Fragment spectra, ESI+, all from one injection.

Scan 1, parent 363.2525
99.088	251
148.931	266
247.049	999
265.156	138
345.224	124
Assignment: Ion formula C22H35O4+; adduct and structure open. A better scan would help confirm this. Some main peaks are unassigned, so the spectrum may be mixed. RT 25.7 min.

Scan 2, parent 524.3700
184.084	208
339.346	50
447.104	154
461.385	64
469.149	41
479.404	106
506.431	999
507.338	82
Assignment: Ion formula probably C26H55NO7P+. Some main peaks are unassigned, so the spectrum may be mixed. RT 26.0 min.

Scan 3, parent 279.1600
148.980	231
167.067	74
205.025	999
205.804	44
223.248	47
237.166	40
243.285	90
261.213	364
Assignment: Ion formula C16H23O4+; adduct and structure open. A better scan would help confirm this. Some main peaks are unassigned, so the spectrum may be mixed. RT 26.1 min.

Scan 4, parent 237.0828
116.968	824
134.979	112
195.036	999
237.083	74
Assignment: Likely calcium adduct ion: CaC8H21O3S+. Confidence 0.93. RT 26.2 min.

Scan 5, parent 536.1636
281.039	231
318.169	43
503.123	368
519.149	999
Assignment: Reads as siloxane background ion. A better scan would help confirm this. Confidence 0.93. RT 26.8 min.

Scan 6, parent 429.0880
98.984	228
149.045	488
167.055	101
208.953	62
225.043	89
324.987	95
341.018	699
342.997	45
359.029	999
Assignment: Reads as siloxane background ion. Confidence 0.95. RT 27.0 min.

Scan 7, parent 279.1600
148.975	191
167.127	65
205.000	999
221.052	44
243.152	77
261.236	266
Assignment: Ion formula C16H23O4+; adduct and structure open. A better scan would help confirm this. Some main peaks are unassigned, so the spectrum may be mixed. RT 27.0 min.

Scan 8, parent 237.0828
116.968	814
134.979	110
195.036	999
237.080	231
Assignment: Likely calcium adduct ion: CaC8H21O3S+. Confidence 0.93. RT 27.2 min.

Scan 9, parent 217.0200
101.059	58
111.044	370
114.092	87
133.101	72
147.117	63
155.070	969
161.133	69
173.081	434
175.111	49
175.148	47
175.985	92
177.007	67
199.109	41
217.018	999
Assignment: Unassigned. RT 27.3 min.

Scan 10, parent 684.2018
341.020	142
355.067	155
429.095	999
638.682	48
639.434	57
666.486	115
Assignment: Reads as siloxane background ion. A better scan would help confirm this. Confidence 0.93. RT 27.5 min.

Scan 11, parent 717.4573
191.059	72
532.179	61
644.323	219
699.566	103
700.434	999	C42H58N3O6+ (NH3 lost)
Assignment: Likely Antioxidant TH-1790, Cc1cc(C(C)(C)C)c(O)c(C)c1Cn1c(=O)n(Cc2c(C)cc(C(C)(C)C)c(O)c2C)c(=O)n(Cc2c(C)cc(C(C)(C)C)c(O)c2C)c1=O (C42H57N3O6, [M+NH4]+). A better scan would help confirm this. Confidence 0.76. RT 27.7 min.
Structure candidates for C42H57N3O6 [M+NH4]+, most likely first: Antioxidant TH-1790, Cc1cc(C(C)(C)C)c(O)c(C)c1Cn1c(=O)n(Cc2c(C)cc(C(C)(C)C)c(O)c2C)c(=O)n(Cc2c(C)cc(C(C)(C)C)c(O)c2C)c1=O, p=0.76; not listed, p=0.24

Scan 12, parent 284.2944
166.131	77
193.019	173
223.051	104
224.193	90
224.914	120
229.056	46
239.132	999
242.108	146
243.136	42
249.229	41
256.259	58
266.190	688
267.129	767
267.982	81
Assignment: Ion formula probably C18H38NO+. Some main peaks are unassigned, so the spectrum may be mixed. RT 27.9 min.

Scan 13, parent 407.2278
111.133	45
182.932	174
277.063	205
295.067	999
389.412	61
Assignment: Ion formula C20H39O4S2+; adduct and structure open. A better scan would help confirm this. Some main peaks are unassigned, so the spectrum may be mixed. RT 27.9 min.

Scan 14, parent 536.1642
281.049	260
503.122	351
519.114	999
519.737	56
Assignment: Reads as siloxane background ion. A better scan would help confirm this. Confidence 0.93. RT 27.9 min.

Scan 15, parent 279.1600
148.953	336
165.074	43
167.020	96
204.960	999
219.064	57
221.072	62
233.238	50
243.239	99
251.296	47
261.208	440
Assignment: Ion formula probably C16H23O4+. A better scan would help confirm this. Some main peaks are unassigned, so the spectrum may be mixed. RT 28.1 min.

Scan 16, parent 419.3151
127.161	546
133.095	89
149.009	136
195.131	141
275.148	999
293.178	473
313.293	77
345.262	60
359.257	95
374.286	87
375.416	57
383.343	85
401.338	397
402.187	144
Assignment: Ion formula probably C26H43O4+. A better scan would help confirm this. Some main peaks are unassigned, so the spectrum may be mixed. RT 28.2 min.

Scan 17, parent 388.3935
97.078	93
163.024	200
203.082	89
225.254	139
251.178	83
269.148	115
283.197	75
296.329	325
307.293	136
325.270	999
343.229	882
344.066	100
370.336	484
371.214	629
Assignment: Ion formula probably C27H50N+. RT 28.2 min.

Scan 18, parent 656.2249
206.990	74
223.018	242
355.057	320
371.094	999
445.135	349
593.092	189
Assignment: Reads as siloxane background ion. A better scan would help confirm this. Confidence 0.93. RT 28.3 min.

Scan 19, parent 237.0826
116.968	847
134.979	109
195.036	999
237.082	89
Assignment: Likely calcium adduct ion: CaC8H21O3S+. Confidence 0.93. RT 28.3 min.

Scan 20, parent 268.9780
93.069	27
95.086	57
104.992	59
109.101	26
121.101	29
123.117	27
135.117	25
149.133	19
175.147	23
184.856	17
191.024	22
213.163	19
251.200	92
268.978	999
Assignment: No confident match or formula. RT 28.5 min.

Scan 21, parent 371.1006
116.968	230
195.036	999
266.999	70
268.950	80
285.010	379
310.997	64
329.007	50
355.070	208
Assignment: Reads as siloxane background ion. Confidence 0.95. RT 28.5 min.

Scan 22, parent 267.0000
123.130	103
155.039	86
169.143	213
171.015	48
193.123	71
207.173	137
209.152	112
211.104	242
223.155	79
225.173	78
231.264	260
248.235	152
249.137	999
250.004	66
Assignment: Reads as inorganic or metal-containing ion. A better scan would help confirm this. Confidence 0.75. RT 28.6 min.

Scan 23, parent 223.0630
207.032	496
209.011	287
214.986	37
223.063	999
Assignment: Reads as siloxane background ion. Confidence 0.95. RT 28.6 min.

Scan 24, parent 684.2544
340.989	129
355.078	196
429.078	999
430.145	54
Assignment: Reads as siloxane background ion. A better scan would help confirm this. Confidence 0.93. RT 28.7 min.

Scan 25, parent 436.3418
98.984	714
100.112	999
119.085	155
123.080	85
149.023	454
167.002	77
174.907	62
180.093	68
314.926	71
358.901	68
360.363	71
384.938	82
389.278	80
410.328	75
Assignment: By mass alone: 119.085 C9H11+, 100.112 C6H14N+. RT 28.8 min.

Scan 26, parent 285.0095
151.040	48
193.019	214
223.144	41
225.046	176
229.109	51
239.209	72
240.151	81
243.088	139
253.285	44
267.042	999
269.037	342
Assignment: Reads as inorganic or metal-containing ion. A better scan would help confirm this. Confidence 0.78. RT 28.9 min.

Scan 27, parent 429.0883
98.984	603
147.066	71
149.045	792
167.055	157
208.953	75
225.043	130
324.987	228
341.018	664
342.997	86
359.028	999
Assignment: Reads as siloxane background ion. Confidence 0.95. RT 29.0 min.

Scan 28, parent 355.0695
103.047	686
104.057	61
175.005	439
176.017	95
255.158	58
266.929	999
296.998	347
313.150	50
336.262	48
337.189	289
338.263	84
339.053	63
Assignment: Reads as siloxane background ion. A better scan would help confirm this. Confidence 0.93. RT 29.1 min.

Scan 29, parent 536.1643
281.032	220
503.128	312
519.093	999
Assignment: Reads as siloxane background ion. A better scan would help confirm this. Confidence 0.93. RT 29.1 min.

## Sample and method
Organism or sample type: Mus musculus
MS platform: LTQ Orbitrap Velos
Material: lung
Treatment: mock infection (PBS)
Method: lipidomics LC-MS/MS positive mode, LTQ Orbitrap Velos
Time: 1 days
Data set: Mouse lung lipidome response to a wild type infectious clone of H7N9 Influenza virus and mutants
Keywords: omics, lipidomics, H7N9
